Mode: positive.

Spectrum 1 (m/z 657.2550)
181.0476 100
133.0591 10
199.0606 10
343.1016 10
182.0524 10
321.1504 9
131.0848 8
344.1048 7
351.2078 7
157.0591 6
Best ion formula, uncertain: C34H41O13+. This scan alone may not settle the call. (p = 0.78). Elutes at 3.1 min.
Peak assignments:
- 351.2078 = C27H27+
- 343.1016 = C15H19O9+
- 199.0606 = C9H11O5+
- 181.0476 = C9H9O4+
- 131.0848 = C10H11+

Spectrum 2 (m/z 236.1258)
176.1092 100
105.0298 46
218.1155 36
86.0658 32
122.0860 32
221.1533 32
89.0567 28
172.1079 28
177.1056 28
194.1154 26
Mass differences fit H2O to 218.1155, C2H2O to 194.1154, CH2O2 + H2O to 172.1079. No formula scored well. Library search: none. Elutes at 3.1 min.

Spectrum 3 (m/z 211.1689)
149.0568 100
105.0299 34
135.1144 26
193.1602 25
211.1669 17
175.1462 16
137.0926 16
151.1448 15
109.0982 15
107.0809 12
Best ion formula, uncertain: C13H23O2+. Much of the strong signal is not assigned to this ion. Elutes at 3.1 min.

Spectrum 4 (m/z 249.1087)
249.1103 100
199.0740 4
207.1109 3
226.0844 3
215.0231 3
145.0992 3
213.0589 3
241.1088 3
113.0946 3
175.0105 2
Composition C12H18NaO4+; not identified further. Another ion of the same compound would help confirm this. Elutes at 3.1 min.

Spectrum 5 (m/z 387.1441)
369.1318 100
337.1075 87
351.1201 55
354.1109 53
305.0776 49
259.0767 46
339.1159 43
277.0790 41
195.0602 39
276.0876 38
Best ion formula, uncertain: C21H23O7+. This scan alone may not settle the call. Much of the strong signal is not assigned to this ion. Elutes at 3.1 min.

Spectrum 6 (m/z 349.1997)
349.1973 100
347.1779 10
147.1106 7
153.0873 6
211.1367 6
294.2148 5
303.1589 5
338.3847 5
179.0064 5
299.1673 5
Composition C20H29O5+; not identified further. This scan alone may not settle the call. Elutes at 3.1 min.

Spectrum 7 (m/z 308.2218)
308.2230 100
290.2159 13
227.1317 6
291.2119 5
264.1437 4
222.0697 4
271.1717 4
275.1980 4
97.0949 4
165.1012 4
Best ion formula, uncertain: C18H30NO3+. This scan alone may not settle the call. Elutes at 3.2 min.

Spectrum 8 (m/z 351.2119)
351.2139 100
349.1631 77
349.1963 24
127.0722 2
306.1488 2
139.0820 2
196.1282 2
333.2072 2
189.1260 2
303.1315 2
Best ion formula, uncertain: C18H32NaO5+. This scan alone may not settle the call. Elutes at 3.2 min.

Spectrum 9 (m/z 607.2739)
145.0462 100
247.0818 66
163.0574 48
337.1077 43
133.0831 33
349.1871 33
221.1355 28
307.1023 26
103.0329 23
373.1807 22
Composition C31H43O12+; not identified further. This scan alone may not settle the call. Elutes at 3.2 min.

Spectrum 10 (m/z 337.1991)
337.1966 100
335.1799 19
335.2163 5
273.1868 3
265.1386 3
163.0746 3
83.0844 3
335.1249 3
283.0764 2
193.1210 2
Fragments with one fitting formula: 83.0844 C6H11+. No formula scored well. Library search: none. Elutes at 3.2 min.

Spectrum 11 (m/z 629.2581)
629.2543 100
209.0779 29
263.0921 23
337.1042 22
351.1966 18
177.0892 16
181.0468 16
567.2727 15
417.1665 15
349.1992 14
Best ion formula, uncertain: C33H41O12+. This scan alone may not settle the call. Elutes at 3.2 min.

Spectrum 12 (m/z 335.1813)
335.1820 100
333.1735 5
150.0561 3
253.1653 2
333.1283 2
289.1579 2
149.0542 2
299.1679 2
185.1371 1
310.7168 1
Best ion formula, uncertain: C17H28NaO5+. Another ion of the same compound would help confirm this. Elutes at 3.2 min.

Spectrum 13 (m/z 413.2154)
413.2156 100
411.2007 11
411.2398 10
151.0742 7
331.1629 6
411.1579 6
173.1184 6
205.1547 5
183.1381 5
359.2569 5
Composition C19H34NaO8+; not identified further. Another ion of the same compound would help confirm this. Elutes at 3.3 min.

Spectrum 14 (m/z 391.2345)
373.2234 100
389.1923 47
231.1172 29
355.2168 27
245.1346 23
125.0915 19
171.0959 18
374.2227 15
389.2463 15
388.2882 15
Composition C19H35O8+; not identified further. This scan alone may not settle the call. Elutes at 3.3 min.

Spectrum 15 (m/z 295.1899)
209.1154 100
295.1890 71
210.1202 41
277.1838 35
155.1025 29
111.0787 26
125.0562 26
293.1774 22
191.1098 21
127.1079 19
Best ion formula, uncertain: C17H27O4+. Elutes at 3.3 min.

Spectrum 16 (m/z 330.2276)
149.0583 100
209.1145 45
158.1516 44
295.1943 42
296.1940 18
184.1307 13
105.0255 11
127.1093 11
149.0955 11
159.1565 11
Best ion formula, uncertain: C17H32NO5+. (p = 0.68). Elutes at 3.3 min.
Candidates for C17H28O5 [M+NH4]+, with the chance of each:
- Arteether, CCOC1OC2OC3(C)CCC4C(C)CCC(C1C)C24OO3: 10%
- none of these: 90%
Peak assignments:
- 184.1307 = C10H18NO2+ loss of C7H14O3
- 158.1516 = C9H20NO+ loss of C8H12O4
- 149.0955 = C10H13O+ loss of C7H19NO4
- 149.0583 = C9H9O2+ loss of C8H23NO3

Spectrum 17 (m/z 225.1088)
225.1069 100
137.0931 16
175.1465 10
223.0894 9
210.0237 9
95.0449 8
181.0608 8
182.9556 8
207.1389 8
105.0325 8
Best ion formula, uncertain: C10H18NaO4+. Another ion of the same compound would help confirm this. Elutes at 3.3 min.

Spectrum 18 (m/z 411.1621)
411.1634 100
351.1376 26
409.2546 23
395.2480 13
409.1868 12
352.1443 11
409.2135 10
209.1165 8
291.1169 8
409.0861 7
Best ion formula, uncertain: C18H28NaO9+. This scan alone may not settle the call. Elutes at 3.3 min.

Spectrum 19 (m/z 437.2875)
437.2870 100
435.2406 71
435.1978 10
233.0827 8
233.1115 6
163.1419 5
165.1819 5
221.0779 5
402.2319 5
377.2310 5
Fragments with one fitting formula: 163.1419 C7H19N2O2+. No formula scored well. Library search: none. Elutes at 3.3 min.

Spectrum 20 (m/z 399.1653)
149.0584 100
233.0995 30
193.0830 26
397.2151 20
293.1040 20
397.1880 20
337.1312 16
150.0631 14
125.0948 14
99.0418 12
C19H27O9+; most likely C19H26O9 as [M+H]+. No structure assigned. Class: Benzene and substituted derivatives. This scan alone may not settle the call. (p = 0.86). Elutes at 3.3 min.
Candidates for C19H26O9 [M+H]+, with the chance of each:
- O=C(CCC(=O)OCCOCCOC(=O)c1ccccc1)OCCOCCO (in silico): 10%
- O=C(O)CCC(=O)OCCOCCOCCOCCOC(=O)c1ccccc1 (in silico): 3%
- none of these: 87%
Peak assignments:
- 233.0995 = C10H17O6+ loss of C9H10O3
- 149.0584 = C9H9O2+
- 125.0948 = C8H13O+

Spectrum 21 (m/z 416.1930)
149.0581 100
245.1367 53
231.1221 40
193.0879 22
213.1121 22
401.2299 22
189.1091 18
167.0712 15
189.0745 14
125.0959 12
Mass differences fit C8H13NO5 to 213.1121. No formula scored well. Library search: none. Elutes at 3.3 min.

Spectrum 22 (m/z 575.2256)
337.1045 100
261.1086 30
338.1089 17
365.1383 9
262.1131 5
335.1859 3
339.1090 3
Best ion formula, uncertain: C31H36NaO9+. (p = 0.60). Elutes at 3.3 min.
Peak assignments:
- 365.1383 = C22H21O5+

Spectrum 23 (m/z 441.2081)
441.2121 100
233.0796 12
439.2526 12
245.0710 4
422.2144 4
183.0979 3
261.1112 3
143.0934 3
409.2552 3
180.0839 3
Composition C20H34NaO9+; not identified further. This scan alone may not settle the call. Elutes at 3.3 min.

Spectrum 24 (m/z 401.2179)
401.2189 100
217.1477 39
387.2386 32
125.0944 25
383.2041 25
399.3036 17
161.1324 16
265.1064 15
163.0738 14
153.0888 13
Best ion formula, uncertain: C20H33O8+. Another ion of the same compound would help confirm this. Elutes at 3.4 min.

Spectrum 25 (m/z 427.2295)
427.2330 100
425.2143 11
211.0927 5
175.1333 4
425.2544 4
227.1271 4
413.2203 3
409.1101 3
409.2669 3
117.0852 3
Composition C20H36NaO8+; not identified further. Another ion of the same compound would help confirm this. Elutes at 3.4 min.

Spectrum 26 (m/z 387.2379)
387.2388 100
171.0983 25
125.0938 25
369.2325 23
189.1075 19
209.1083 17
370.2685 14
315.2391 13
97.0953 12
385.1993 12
Best ion formula, uncertain: C20H35O7+. Another ion of the same compound would help confirm this. Elutes at 3.4 min.

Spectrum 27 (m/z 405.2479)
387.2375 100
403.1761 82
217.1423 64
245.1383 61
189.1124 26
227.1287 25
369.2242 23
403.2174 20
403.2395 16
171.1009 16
Best ion formula, uncertain: C20H37O8+. Elutes at 3.4 min.
Peak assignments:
- 387.2375 = C20H35O7+ loss of H2O
- 369.2242 = C20H33O6+ loss of 2 H2O
- 245.1383 = C12H21O5+ loss of C8H16O3
- 227.1287 = C12H19O4+ loss of C8H18O4
- 217.1423 = C11H21O4+ loss of C9H16O4
- 189.1124 = C9H17O4+
- 171.1009 = C9H15O3+

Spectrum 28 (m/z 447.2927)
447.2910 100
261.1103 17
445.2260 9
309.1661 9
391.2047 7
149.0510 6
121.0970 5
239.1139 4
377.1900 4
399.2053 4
Best ion formula, uncertain: C21H44NaO8+. Another ion of the same compound would help confirm this. Elutes at 3.4 min.

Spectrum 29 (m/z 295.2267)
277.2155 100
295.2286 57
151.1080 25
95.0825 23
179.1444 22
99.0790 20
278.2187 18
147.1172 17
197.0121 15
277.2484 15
Composition C18H31O3+; not identified further. Elutes at 3.4 min.

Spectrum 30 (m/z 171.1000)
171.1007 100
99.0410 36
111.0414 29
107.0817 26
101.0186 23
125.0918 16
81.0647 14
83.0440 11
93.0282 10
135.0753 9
Composition C9H15O3+; not identified further. This scan alone may not settle the call. Much of the strong signal is not assigned to this ion. Elutes at 3.4 min.

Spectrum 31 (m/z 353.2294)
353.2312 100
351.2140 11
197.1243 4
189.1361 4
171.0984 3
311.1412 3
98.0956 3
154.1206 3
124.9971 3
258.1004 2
Fragments with one fitting formula: 98.0956 C6H12N+. No formula scored well. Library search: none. Elutes at 3.4 min.

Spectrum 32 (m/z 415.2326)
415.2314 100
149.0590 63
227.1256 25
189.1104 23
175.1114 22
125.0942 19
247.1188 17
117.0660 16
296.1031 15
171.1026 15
Composition C21H35O8+; not identified further. This scan alone may not settle the call. (p = 0.93). Elutes at 3.5 min.
Peak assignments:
- 415.2314 = C21H35O8+ precursor
- 247.1188 = C11H19O6+ loss of C10H16O2
- 227.1256 = C12H19O4+ loss of C9H16O4
- 189.1104 = C9H17O4+
- 175.1114 = C12H15O+
- 171.1026 = C9H15O3+
- 149.0590 = C9H9O2+
- 125.0942 = C8H13O+

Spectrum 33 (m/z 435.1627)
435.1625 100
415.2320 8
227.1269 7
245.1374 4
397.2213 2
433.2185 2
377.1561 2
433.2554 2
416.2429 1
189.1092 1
Best ion formula, uncertain: C20H28NaO9+. This scan alone may not settle the call. Elutes at 3.5 min.

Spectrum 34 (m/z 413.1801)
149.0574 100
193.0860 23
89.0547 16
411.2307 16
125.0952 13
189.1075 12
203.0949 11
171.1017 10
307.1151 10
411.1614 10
C20H29O9+; most likely C20H28O9 as [M+H]+. No structure assigned. This scan alone may not settle the call. (p = 0.77). Elutes at 3.5 min.
Peak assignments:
- 307.1151 = C16H19O6+ loss of C4H10O3
- 193.0860 = C11H13O3+
- 171.1017 = C9H15O3+
- 149.0574 = C9H9O2+
- 125.0952 = C8H13O+

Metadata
Species: Homo sapiens
Acquired on: maXis
Clinical group: healthy
Material: skin
Dataset: DrugMetabolism
Repository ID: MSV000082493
